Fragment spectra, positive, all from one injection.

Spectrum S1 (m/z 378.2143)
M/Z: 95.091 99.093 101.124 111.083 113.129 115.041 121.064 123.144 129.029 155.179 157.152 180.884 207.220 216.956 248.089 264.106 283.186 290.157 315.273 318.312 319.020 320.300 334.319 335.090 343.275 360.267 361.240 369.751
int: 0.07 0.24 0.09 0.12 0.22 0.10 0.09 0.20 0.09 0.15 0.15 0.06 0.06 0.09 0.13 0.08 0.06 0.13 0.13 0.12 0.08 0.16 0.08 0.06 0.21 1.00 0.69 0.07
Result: Ion formula probably C17H32NO8+. A better scan would help confirm this. Observed at 5 s.

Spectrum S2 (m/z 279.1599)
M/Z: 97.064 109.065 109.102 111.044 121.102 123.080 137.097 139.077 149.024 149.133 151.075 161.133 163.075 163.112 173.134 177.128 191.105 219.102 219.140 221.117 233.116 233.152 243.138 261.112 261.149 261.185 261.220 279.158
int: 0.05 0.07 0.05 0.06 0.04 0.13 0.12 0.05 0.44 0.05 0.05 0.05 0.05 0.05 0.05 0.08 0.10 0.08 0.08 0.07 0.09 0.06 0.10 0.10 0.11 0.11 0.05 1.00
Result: Likely formula C16H22O4 ([M+H]+, ion C16H23O4+). Estimated probability 0.84. Observed at 7 s.
Ranked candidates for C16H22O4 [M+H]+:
Dibutyl phthalate, CCCCOC(=O)c1ccccc1C(=O)OCCCC: 13%
something else: 87%
Peak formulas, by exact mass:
279.158 precursor
261.149 C16H21O3+ (loss of H2O)
243.138 C16H19O2+ (loss of 2 H2O)
233.152 C15H21O2+ (loss of CH2O2)
233.116 C14H17O3+ (loss of C2H6O)
221.117 C13H17O3+ (loss of C3H6O)
219.140 C14H19O2+ (loss of C2H4O2)
219.102 C13H15O3+ (loss of C3H8O)
177.128 C12H17O+
173.134 C13H17+
163.112 C11H15O+
163.075 C10H11O2+
161.133 C12H17+
151.075 C9H11O2+
149.133 C11H17+
149.024 C8H5O3+
139.077 C8H11O2+
137.097 C9H13O+
123.080 C8H11O+
121.102 C9H13+
111.044 C6H7O2+
109.102 C8H13+
109.065 C7H9O+
97.064 C6H9O+

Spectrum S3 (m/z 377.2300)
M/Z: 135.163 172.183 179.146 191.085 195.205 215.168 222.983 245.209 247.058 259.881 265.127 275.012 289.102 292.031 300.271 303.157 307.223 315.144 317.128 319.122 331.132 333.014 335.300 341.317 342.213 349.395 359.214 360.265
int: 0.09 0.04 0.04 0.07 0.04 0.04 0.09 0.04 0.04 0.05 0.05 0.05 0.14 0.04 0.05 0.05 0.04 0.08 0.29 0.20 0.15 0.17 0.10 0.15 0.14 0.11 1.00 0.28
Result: Ion formula probably C20H34NaO5+. A better scan would help confirm this. Observed at 12 s.

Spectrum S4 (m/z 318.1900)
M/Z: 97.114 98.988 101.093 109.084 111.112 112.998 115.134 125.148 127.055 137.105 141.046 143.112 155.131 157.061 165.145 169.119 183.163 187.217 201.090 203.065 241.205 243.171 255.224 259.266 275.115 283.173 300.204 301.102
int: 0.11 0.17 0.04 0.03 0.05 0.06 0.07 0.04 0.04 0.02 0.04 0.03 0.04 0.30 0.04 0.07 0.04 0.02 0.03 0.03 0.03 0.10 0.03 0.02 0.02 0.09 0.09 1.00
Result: Ion formula C15H28NO6+; adduct and structure open. A better scan would help confirm this. Much of the strong signal is not assigned to this ion. Observed at 17 s.

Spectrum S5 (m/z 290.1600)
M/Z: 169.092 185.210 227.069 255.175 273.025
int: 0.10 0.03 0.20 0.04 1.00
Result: Ion formula C13H24NO6+; adduct and structure open. A better scan would help confirm this. Much of the strong signal is not assigned to this ion. Observed at 44 s.

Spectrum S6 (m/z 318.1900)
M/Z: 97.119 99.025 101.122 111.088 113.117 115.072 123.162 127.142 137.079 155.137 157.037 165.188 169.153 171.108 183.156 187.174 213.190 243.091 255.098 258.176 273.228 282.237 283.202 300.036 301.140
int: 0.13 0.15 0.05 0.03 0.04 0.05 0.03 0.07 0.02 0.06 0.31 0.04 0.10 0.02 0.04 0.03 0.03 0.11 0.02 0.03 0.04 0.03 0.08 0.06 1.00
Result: Ion formula C15H28NO6+; adduct and structure open. A better scan would help confirm this. Much of the strong signal is not assigned to this ion. Observed at 67 s.

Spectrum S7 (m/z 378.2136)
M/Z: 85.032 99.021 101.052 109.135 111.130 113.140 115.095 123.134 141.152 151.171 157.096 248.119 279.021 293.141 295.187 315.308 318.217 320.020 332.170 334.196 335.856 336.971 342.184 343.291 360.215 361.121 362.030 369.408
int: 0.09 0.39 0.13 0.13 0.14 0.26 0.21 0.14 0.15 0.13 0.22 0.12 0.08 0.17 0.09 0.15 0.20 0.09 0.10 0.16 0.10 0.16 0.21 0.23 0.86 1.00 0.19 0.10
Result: Ion formula probably C17H32NO8+. A better scan would help confirm this. Much of the strong signal is not assigned to this ion. Observed at 85 s.

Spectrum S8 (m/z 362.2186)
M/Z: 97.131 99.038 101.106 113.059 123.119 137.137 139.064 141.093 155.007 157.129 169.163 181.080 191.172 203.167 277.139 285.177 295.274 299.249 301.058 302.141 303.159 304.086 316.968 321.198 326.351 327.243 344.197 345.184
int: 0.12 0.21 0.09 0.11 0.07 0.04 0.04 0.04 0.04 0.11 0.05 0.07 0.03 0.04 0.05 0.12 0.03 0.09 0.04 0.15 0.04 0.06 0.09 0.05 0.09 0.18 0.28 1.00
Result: Ion formula C17H32NO7+; adduct and structure open. A better scan would help confirm this. Much of the strong signal is not assigned to this ion. Observed at 87 s.

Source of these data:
MS platform: LTQ Velos ETD
Run details: method: lipidomics LC-MS/MS positive mode; run type: blank
Dataset: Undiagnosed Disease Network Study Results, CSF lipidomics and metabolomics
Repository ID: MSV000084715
